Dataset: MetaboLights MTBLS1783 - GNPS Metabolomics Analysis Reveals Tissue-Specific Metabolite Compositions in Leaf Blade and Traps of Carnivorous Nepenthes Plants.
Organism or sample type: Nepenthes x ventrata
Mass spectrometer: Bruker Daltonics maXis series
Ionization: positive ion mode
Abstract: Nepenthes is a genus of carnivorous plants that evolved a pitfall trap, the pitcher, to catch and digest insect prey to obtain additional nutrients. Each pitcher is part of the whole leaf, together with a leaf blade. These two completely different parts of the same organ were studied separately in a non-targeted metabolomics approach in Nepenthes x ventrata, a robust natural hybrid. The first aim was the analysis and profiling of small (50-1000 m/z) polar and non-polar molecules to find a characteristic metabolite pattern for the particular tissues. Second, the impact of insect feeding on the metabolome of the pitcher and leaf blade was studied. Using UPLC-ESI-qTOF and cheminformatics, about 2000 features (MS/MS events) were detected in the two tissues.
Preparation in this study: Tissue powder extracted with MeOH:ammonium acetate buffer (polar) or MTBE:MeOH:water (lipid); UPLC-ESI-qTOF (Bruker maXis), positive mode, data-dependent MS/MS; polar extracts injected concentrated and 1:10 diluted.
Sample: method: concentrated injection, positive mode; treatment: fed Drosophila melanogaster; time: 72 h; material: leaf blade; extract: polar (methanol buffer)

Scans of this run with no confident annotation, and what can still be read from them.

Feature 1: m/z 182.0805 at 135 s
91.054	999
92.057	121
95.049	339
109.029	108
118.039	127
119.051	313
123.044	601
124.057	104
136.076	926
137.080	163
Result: [M+H]+ of C9H11NO3, probably Tyrosine, NC(Cc1ccc(O)cc1)C(=O)O. Class: Carboxylic acids and derivatives. A better scan would help confirm this.
Peak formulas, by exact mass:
  91.054: C7H7+ benzyl/tropylium
  95.049: C6H7O+ (*c1ccc(O)cc1)
  123.044: C7H7O2+ loss of C2H5NO
  136.076: C8H10NO+ tyrosine immonium
Candidates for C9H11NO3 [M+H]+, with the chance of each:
  Tyrosine, NC(Cc1ccc(O)cc1)C(=O)O: 0.71
  not listed: 0.29

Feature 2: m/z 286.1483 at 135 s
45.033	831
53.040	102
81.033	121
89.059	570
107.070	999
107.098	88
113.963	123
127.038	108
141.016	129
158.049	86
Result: Tentative composition C10H24NO8+.
Peak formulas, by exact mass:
  45.033: C2H5O+
  81.033: C5H5O+
  89.059: C4H9O2+
  107.070: C4H11O3+
  127.038: C6H7O3+

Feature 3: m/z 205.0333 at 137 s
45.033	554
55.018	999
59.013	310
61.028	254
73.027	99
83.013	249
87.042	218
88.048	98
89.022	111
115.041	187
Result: Likely formula C7H8O7 ([M+H]+, ion C7H9O7+). A better scan would help confirm this.
Peak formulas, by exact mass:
  45.033: C2H5O+
  55.018: C3H3O+
  59.013: C2H3O2+
  61.028: C2H5O2+
  73.027: C3H5O2+
  83.013: C4H3O2+

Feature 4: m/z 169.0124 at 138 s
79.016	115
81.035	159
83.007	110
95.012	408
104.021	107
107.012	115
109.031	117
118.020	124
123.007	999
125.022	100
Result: Likely formula C7H4O5 ([M+H]+, ion C7H5O5+). A better scan would help confirm this.
Peak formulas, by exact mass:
  95.012: C5H3O2+ loss of C2H2O3
  125.022: C6H5O3+ loss of CO2

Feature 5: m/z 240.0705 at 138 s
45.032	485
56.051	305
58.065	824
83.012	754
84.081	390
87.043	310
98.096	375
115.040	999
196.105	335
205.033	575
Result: Precursor loses H2O + NH3 to 205.033. Fragments with one fitting formula: 98.096 C6H12N+, 84.081 C5H10N+, 58.065 C3H8N+. Commonly read as 84.081 (lysine or pipecolate immonium), though other structures fit.

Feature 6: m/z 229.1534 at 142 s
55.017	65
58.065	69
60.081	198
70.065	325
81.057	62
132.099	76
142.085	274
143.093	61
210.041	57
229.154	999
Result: Tentative composition C11H21N2O3+.
Peak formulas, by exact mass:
  55.017: C3H3O+
  58.065: C3H8N+
  60.081: C3H10N+
  70.065: C4H8N+
  142.085: C7H12NO2+ loss of C4H9NO
  229.154: C11H21N2O3+ precursor
Candidates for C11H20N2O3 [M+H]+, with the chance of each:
  Tmap, CC(C(=O)N1CCCC1C(=O)[O-])[N+](C)(C)C: 0.07
  Pro-ile, CCC(C)C(NC(=O)C1CCCN1)C(=O)O: 0.06
  not listed: 0.87

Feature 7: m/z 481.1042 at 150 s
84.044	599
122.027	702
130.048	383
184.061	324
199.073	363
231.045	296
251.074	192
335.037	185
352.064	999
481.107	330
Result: Precursor loses C5H7NO3 to 352.064. Fragments with one fitting formula: 84.044 C4H6NO+. Commonly read as 84.044 (glutamate or glutamine fragment), though other structures fit.

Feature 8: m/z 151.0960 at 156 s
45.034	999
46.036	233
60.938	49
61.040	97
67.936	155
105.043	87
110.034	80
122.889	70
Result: Likely formula C6H14O4 ([M+H]+, ion C6H15O4+). A better scan would help confirm this.
Peak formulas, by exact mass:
  45.034: C2H5O+
Candidates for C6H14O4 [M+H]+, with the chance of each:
  Triethylene glycol, OCCOCCOCCO: 0.34
  not listed: 0.66

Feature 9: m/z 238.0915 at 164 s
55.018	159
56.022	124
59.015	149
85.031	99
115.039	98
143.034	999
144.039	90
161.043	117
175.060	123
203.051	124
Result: Likely formula C8H12O7 ([M+NH4]+, ion C8H16NO7+). A better scan would help confirm this.
Peak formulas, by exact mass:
  55.018: C3H3O+
  115.039: C5H7O3+
  143.034: C6H7O4+ loss of C2H9NO3
  175.060: C7H11O5+ loss of CH5NO2

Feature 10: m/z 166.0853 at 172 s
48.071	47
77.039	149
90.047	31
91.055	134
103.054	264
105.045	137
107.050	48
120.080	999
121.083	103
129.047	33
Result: Likely formula C9H11NO2 ([M+H]+, ion C9H12NO2+). A better scan would help confirm this.
Peak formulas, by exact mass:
  77.039: C6H5+ loss of C3H7NO2
  91.055: C7H7+ loss of C2H5NO2
  103.054: C8H7+ loss of CH5NO2
  107.050: C7H7O+ loss of C2H5NO
  120.080: C8H10N+ loss of CH2O2
Candidates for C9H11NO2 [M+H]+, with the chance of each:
  Phenylalanine, NC(Cc1ccccc1)C(=O)O: 0.35
  not listed: 0.65

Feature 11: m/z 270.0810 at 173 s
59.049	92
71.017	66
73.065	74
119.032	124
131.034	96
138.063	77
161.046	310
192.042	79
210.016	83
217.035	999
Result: Likely formula C8H12O9 ([M+NH4]+, ion C8H16NO9+). A better scan would help confirm this.
Peak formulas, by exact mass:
  59.049: C3H7O+
  73.065: C4H9O+
  131.034: C5H7O4+
  217.035: C8H9O7+ loss of 2 H2O + NH3

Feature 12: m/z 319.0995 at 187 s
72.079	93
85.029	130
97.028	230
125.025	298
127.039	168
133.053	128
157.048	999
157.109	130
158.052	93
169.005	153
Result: Composition C13H19O9+; not identified further. A better scan would help confirm this.

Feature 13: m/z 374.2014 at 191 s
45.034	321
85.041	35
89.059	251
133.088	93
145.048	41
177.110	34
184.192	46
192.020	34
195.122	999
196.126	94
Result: Tentatively OCCOCCOCCOCCOC1OC(CO)C(O)C(O)C1O or a related isomer (C14H28O10, [M+NH4]+).
Peak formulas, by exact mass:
  45.034: C2H5O+
  89.059: C4H9O2+
  145.048: C6H9O4+
  195.122: C8H19O5+
Candidates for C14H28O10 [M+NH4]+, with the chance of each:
  OCCOCCOCCOCCOC1OC(CO)C(O)C(O)C1O: 0.63
  not listed: 0.37

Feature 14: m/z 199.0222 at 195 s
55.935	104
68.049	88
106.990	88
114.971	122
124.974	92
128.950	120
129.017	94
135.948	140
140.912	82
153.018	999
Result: Composition C8H7O6+; not identified further. A better scan would help confirm this.
Peak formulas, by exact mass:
  129.017: C5H5O4+ loss of C3H2O2
  153.018: C7H5O4+ loss of CH2O2

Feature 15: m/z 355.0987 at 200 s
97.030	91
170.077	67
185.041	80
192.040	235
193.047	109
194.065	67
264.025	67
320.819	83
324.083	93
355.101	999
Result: Likely formula C14H20O9 ([M+Na]+, ion C14H20NaO9+).
